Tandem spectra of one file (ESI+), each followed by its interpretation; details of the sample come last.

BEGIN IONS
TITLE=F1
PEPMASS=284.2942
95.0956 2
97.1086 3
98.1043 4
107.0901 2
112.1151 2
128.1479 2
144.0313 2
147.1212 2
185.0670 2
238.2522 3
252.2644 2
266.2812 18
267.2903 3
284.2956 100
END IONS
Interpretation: Ion formula C18H38NO+; adduct and structure open. This scan alone may not settle the call. Elutes at 8.4 min.

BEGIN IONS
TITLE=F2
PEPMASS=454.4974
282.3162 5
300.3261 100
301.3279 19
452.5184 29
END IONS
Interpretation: Best ion formula, uncertain: C30H64NO+. Elutes at 8.9 min.
Fragment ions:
- 282.3162 C19H40N+
- 300.3261 C19H42NO+

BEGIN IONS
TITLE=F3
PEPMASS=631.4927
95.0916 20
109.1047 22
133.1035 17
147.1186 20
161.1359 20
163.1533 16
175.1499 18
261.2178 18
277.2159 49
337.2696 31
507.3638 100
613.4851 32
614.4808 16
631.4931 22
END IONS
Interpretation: Best ion formula, uncertain: C39H67O6+. This scan alone may not settle the call. Elutes at 8.9 min.

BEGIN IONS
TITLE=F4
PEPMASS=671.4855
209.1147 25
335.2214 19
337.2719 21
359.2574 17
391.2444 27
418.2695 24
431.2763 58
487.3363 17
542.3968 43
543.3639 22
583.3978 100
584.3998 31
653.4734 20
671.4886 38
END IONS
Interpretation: Best ion formula, uncertain: C39H68NaO7+. Elutes at 8.9 min.
Fragment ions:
- 209.1147 C10H18NaO3+
- 337.2719 C19H38NaO3+
- 359.2574 C21H36NaO3+
- 418.2695 C23H39NaO5+•
- 431.2763 C24H40NaO5+
- 542.3968 C32H55NaO5+•
- 583.3978 C34H56NaO6+ (loss of C5H12O)
- 671.4886 C39H68NaO7+ precursor

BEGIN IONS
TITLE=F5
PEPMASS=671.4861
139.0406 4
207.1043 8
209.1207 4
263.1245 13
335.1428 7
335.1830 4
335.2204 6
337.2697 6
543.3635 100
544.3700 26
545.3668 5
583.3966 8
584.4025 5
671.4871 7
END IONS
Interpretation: Best ion formula, uncertain: C39H68NaO7+. This ion alone may not settle the call. Elutes at 8.9 min.

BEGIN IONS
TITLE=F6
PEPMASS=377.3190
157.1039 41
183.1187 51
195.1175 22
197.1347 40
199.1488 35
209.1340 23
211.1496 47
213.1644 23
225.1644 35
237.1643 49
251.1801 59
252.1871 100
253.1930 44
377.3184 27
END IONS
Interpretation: Best ion formula, uncertain: C28H41+. Elutes at 9.0 min.
Fragment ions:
- 183.1187 C14H15+
- 195.1175 C15H15+
- 197.1347 C15H17+
- 199.1488 C15H19+
- 209.1340 C16H17+
- 211.1496 C16H19+
- 213.1644 C16H21+
- 225.1644 C17H21+
- 237.1643 C18H21+
- 251.1801 C19H23+
- 252.1871 C19H24+•
- 377.3184 C28H41+ precursor
Ranked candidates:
- CC(C)C(C)C=CC(C)C1CC=C2C3=C(CCC21C)C1(C)CCC(O)CC1=CC3 as [M+H-H2O]+: 0.08
- CC(C)C(C)C=CC(C)C1CCC2C3=CC=C4C=CCCC4(C)C3=CCC21C as [M+H]+: 0.07
- none of these: 0.85

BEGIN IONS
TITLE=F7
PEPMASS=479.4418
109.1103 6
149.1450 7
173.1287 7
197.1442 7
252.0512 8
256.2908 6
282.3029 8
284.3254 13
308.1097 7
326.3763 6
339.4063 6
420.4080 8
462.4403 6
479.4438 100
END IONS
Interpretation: Best ion formula, uncertain: C29H60NaO3+. This ion alone may not settle the call. Elutes at 9.0 min.

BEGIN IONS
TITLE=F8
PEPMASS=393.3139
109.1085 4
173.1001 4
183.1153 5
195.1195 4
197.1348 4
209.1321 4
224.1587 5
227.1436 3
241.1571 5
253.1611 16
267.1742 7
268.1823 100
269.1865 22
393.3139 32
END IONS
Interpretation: Best ion formula, uncertain: C28H41O+. This scan alone may not settle the call. Elutes at 9.0 min.
Fragment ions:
- 253.1611 C18H21O+
- 267.1742 C19H23O+
- 268.1823 C19H24O+•
- 393.3139 C28H41O+ precursor
Ranked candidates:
- Ergosterol peroxide, CC(C)C(C)C=CC(C)C1CCC2C1(C)CCC1C23C=CC2(CC(O)CCC12C)OO3 as [M+H-2H2O]+: 0.30
- 3beta,5alpha-dihydroxyergosta-7,22-dien-6-one, CC(C)C(C)C=CC(C)C1CCC2C3=CC(=O)C4(O)CC(O)CCC4(C)C3CCC21C as [M+H-2H2O]+: 0.05
- C=C1CCC(O)CC1=CC=C1C=CCC2(C)C1CCC2C(C)C=CC(=C)C(C)C as [M+H]+: 0.04
- none of these: 0.61

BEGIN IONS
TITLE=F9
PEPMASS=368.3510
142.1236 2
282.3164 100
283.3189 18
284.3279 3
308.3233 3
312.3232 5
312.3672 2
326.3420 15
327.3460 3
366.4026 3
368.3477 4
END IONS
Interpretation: Ion formula C23H46NO2+; adduct and structure open. This scan alone may not settle the call. Elutes at 9.0 min.
Fragment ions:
- 282.3164 C19H40N+ (loss of C4H6O2)
- 326.3420 C21H44NO+ (loss of C2H2O)

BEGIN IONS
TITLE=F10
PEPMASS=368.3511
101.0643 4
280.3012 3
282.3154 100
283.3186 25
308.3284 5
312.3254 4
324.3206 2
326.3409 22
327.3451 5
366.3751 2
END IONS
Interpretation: Ion formula C23H46NO2+; adduct and structure open. This scan alone may not settle the call. Elutes at 9.1 min.
Fragment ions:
- 282.3154 C19H40N+ (loss of C4H6O2)

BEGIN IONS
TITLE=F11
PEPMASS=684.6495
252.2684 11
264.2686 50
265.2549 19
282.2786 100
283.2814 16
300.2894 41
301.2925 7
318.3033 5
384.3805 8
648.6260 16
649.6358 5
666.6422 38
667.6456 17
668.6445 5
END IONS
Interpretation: Ion formula C42H86NO5+; adduct and structure open. Elutes at 9.1 min.
Fragment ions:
- 252.2684 C17H34N+
- 264.2686 C18H34N+
- 265.2549 C18H33O+
- 300.2894 C18H38NO2+
- 318.3033 C18H40NO3+
- 666.6422 C42H84NO4+ (loss of H2O)

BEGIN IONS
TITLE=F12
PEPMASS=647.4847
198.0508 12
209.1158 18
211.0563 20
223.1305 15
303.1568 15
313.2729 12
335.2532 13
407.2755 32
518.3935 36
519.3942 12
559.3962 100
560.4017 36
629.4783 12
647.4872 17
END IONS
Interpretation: Best ion formula, uncertain: C37H68NaO7+. Elutes at 9.1 min.
Fragment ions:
- 209.1158 C10H18NaO3+
- 223.1305 C11H20NaO3+
- 303.1568 C16H24NaO4+
- 559.3962 C32H56NaO6+ (loss of C5H12O)
- 629.4783 C37H66NaO6+ (loss of H2O)
- 647.4872 C37H68NaO7+ precursor

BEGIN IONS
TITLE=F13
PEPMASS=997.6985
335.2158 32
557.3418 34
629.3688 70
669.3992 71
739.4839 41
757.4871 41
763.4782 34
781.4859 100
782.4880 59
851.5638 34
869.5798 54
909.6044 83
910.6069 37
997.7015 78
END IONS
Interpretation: Best ion formula, uncertain: C61H99NaO7P+. This ion alone may not settle the call. Elutes at 9.2 min.

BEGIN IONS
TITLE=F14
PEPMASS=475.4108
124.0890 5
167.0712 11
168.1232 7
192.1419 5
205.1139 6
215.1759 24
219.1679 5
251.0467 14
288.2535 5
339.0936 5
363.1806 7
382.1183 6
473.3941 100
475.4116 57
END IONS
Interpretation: Candidate ion formulas, none certain: C26H55N2O5+ (57% of fragment height). Elutes at 9.3 min.

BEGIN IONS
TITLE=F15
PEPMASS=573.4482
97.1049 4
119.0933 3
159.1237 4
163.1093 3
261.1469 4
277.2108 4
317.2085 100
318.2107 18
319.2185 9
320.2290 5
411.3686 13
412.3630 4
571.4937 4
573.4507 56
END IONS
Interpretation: Best ion formula, uncertain: C34H62NaO5+. This scan alone may not settle the call. Elutes at 9.3 min.
Fragment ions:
- 261.1469 C14H22NaO3+
- 317.2085 C18H30NaO3+
- 573.4507 C34H62NaO5+ precursor

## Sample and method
The study covers: Trachymyrmex septentrionalis, Trichoderma sp. JKS1884
Mass spectrometer: maXis
Material: fungus garden
Time: day 4
Treatment: Trichoderma sp. JKS1884
Extract: dichloromethane:methanol 2:1
Data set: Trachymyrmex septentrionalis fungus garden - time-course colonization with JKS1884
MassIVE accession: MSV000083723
